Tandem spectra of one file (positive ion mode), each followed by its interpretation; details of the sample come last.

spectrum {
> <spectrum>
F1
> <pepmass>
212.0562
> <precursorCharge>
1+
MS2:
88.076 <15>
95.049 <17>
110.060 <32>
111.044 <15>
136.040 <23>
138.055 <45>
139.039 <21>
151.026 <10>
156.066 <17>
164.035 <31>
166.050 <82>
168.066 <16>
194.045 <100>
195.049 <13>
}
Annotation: [M+H]+ of C9H9NO5; best candidate, uncertain: DIMBOA, COc1ccc2c(c1)OC(O)C(=O)N2O. RT = 72 s.
Assigned peaks: 95.049 = C6H7O+; 110.060 = C6H8NO+; 111.044 = C6H7O2+; 136.040 = C7H6NO2+; 138.055 = C7H8NO2+; 139.039 = C7H7O3+; 156.066 = C7H10NO3+; 164.035 = C8H6NO3+; 166.050 = C8H8NO3+; 168.066 = C8H10NO3+; 194.045 = C9H8NO4+
Ranked candidates for C9H9NO5 [M+H]+: DIMBOA, COc1ccc2c(c1)OC(O)C(=O)N2O 53%; N-hydroxy-N-(2-hydroxy-4-methoxyphenyl)-2-oxoacetamide, COc1ccc(N(O)C(=O)C=O)c(O)c1 4%; not listed 43%

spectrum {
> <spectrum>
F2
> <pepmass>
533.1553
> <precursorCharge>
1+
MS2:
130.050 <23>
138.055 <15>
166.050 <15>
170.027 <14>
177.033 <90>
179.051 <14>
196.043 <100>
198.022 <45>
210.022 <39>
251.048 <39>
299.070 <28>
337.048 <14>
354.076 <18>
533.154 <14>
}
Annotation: Likely formula C20H28N4O11S ([M+H]+, ion C20H29N4O11S+). Class: Carboxylic acids and derivatives. RT = 73 s.
Assigned peaks: 130.050 = C5H8NO3+; 138.055 = C7H8NO2+; 166.050 = C8H8NO3+; 170.027 = C7H8NO2S+; 179.051 = C8H9N3S+•; 196.043 = C9H10NO2S+; 198.022 = C8H8NO3S+; 210.022 = C9H8NO3S+; 299.070 = C12H15N2O5S+; 337.048 = C14H13N2O6S+; 354.076 = C14H16N3O6S+; 533.154 = precursor

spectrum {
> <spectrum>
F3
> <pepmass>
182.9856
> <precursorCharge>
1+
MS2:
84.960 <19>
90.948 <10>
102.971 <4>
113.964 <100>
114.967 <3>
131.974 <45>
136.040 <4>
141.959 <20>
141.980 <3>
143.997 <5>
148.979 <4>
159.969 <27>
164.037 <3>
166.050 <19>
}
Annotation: Reads as inorganic or metal-containing ion. RT = 74 s

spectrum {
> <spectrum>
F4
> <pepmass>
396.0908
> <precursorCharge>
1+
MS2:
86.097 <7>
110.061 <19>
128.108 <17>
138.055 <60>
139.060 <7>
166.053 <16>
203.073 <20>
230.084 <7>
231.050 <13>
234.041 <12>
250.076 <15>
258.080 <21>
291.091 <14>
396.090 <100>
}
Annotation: The ion is C15H19NNaO10+. This scan alone may not settle the call. RT = 74 s

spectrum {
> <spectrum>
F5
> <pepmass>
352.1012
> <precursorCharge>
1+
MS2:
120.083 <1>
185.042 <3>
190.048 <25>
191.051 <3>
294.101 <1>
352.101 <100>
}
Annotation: Likely formula C14H19NO8 ([M+Na]+, ion C14H19NNaO8+). RT = 74 s.
Assigned peaks: 185.042 = C6H10NaO5+; 190.048 = C8H9NNaO3+; 352.101 = precursor
Ranked candidates for C14H19NO8 [M+Na]+: Lithospermoside, N#CC=C1C=CC(O)C(O)C1OC1OC(CO)C(O)C(O)C1O 10%; not listed 90%

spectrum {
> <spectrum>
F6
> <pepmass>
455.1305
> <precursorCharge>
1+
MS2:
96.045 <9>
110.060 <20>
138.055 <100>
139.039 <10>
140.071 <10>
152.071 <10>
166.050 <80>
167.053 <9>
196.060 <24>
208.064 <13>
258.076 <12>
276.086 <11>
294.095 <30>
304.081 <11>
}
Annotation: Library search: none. Tentative formulas, best first: C20H27N2O6S2+ 0.10. Fragments with one fitting formula: 152.071 C8H10NO2+, 140.071 C7H10NO2+, 139.039 C7H7O3+, 138.055 C7H8NO2+, 110.060 C6H8NO+, 96.045 C5H6NO+. RT = 74 s

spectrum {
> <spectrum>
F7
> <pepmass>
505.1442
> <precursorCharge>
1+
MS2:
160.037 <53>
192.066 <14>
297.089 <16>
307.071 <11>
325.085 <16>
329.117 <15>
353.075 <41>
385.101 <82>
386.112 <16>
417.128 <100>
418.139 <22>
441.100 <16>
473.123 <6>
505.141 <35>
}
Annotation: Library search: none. No confident formula. RT = 74 s

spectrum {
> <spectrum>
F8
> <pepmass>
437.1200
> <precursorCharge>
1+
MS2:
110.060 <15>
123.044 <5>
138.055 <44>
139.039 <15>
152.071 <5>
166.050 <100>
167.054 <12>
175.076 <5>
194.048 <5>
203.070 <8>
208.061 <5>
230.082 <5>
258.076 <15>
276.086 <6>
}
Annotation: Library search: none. No confident formula. Fragments with one fitting formula: 152.071 C8H10NO2+, 139.039 C7H7O3+, 138.055 C7H8NO2+, 123.044 C7H7O2+, 110.060 C6H8NO+. RT = 75 s

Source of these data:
Sample origin: Zea mays
MS platform: Q-Exactive
Preparation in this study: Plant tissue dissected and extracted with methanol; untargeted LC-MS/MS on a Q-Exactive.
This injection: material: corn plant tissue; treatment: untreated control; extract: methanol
Project: Corn-Bacillus Interaction V
